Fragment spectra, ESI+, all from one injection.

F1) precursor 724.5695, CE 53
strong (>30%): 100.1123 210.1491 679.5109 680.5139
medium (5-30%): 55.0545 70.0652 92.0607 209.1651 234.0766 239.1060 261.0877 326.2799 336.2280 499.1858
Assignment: Mass differences fit C2H7N to 679.5109. Small ions: 100.1123 C6H14N+, 70.0652 C4H8N+, 55.0545 C4H7+. It comes off at 10.0 min.

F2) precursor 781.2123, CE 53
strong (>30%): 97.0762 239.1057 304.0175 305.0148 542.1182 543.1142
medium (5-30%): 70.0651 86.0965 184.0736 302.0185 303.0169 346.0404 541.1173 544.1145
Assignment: Small ions: 97.0762 C5H9N2+, 86.0965 C5H12N+, 70.0651 C4H8N+. Possible markers: 70.0651 (proline immonium). It comes off at 10.0 min.

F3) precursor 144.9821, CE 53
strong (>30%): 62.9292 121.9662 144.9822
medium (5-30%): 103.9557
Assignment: Reads as inorganic or metal-containing ion. Estimated probability 0.80. It comes off at 10.0 min.

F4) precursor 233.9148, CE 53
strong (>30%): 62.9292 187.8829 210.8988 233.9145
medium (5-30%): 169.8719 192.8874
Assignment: Reads as inorganic or metal-containing ion. Estimated probability 0.80. It comes off at 10.0 min.

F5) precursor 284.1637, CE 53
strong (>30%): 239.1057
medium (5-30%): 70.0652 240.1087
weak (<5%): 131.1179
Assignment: Mass differences fit C2H7N to 239.1057. Tentative formulas, best first: C10H26N3O4S+ (87% of fragment height). The first would be C10H25N3O4S as [M+H]+. If C10H26N3O4S+: main product ions: 239.1057 C8H19N2O4S+, 131.1179 C6H15N2O+, 70.0652 C4H8N+. It comes off at 10.0 min.

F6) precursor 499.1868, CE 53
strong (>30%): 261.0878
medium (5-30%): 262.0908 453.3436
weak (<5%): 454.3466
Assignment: Best ion formula, uncertain: C16H36N4NaO8S2+. Estimated probability 0.89. It comes off at 10.1 min.

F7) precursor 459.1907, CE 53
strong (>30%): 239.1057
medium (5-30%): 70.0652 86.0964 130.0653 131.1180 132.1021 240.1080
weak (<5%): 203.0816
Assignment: Small ions: 132.1021 C6H14NO2+, 131.1180 C6H15N2O+, 130.0653 C9H8N+, 86.0964 C5H12N+, 70.0652 C4H8N+. Tentative formulas, best first: C19H31N4O7S+ (86% of fragment height). It comes off at 10.1 min.

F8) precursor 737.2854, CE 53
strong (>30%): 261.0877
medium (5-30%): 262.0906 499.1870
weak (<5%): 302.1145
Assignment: Unknown. It comes off at 10.1 min.

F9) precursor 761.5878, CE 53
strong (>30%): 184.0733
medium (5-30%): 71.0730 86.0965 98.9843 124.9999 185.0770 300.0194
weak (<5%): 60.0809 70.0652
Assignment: Composition C42H83NO8P+; not identified further. Class: Glycerophospholipids. What was isolated is the M+1 isotope of that ion. Estimated probability 0.97. It comes off at 10.1 min.

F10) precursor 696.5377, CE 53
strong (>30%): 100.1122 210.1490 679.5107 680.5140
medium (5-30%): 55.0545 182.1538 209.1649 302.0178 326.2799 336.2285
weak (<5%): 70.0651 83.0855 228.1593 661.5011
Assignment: [M+NH4]+ of C36H66N6O6; a weak lead is O=C1CCCCC(=O)NCCCCCCNC(=O)CCCCC(=O)NCCCCCCNC(=O)CCCCC(=O)NCCCCCCN1 or something close to it. Estimated probability 0.51. It comes off at 10.1 min.
Ranked candidates for C36H66N6O6 [M+NH4]+: O=C1CCCCC(=O)NCCCCCCNC(=O)CCCCC(=O)NCCCCCCNC(=O)CCCCC(=O)NCCCCCCN1: 0.36; none of these: 0.64
Peak formulas, by exact mass: 55.0545: C4H7+; 70.0651: C4H8N+; 83.0855: C6H11+; 100.1122: C6H14N+; 182.1538: C11H20NO+; 209.1649: C12H21N2O+; 210.1490: C12H20NO2+; 228.1593: C12H22NO3+; 326.2799: C18H36N3O2+; 336.2285: C18H30N3O3+; 661.5011: C36H65N6O5+; 679.5107: C36H67N6O6+

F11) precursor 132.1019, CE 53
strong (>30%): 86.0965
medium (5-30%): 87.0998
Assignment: Likely formula C6H13NO2 ([M+H]+, ion C6H14NO2+). Class: Carboxylic acids and derivatives. Estimated probability 0.77. It comes off at 10.1 min.
Ranked candidates for C6H13NO2 [M+H]+: Isoleucine, CCC(C)C(N)C(=O)O: 0.27; Leucine, CC(C)CC(N)C(=O)O: 0.05; none of these: 0.68
Peak formulas, by exact mass: 86.0965: C5H12N+

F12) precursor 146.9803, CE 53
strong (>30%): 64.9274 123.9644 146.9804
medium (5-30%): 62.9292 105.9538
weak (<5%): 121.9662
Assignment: Reads as inorganic or metal-containing ion. Estimated probability 0.80. It comes off at 10.1 min.

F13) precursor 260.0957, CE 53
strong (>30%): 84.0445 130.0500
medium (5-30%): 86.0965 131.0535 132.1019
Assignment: Composition C10H15N2O6+; not identified further. What was isolated is the M+1 isotope of that ion. Estimated probability 0.97. It comes off at 10.1 min.

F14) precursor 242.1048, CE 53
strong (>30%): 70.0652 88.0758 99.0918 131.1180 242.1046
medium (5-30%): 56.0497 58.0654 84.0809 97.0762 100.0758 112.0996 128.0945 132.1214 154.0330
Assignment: Small ions: 100.0758 C5H10NO+, 99.0918 C5H11N2+, 97.0762 C5H9N2+, 88.0758 C4H10NO+, 84.0809 C5H10N+, 70.0652 C4H8N+, 58.0654 C3H8N+, 56.0497 C3H6N+. Possible markers: 84.0809 (lysine or pipecolate immonium), 70.0652 (proline immonium). It comes off at 10.1 min.

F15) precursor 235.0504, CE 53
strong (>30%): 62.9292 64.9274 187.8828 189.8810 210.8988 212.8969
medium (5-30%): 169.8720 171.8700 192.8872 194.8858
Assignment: Reads as inorganic or metal-containing ion. Estimated probability 0.80. The spectrum may be mixed. It comes off at 10.1 min.

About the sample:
Instrument: Thermo Q Exactive Orbitrap
Study design: Ovarian cancer cell lines OVCAR-5 and CaOV3 and their carboplatin-resistant derivatives were compared by untargeted metabolomics to find features of chemoresistance. Media-only controls, extraction blanks and pooled QCs were also run.
Run type: pooled QC
Method: MS/MS positive mode
Sample metadata: material: Cultured cells; chromatography: HILIC; SeQuant ZIC-pHILIC (150 x 4.2 mm, 5 um)
Title: Chemoresistant Cancer Cell Lines are Characterized by Migratory, Amino Acid Metabolism, Protein Catabolism and IFN1 Signalling Perturbations
Repository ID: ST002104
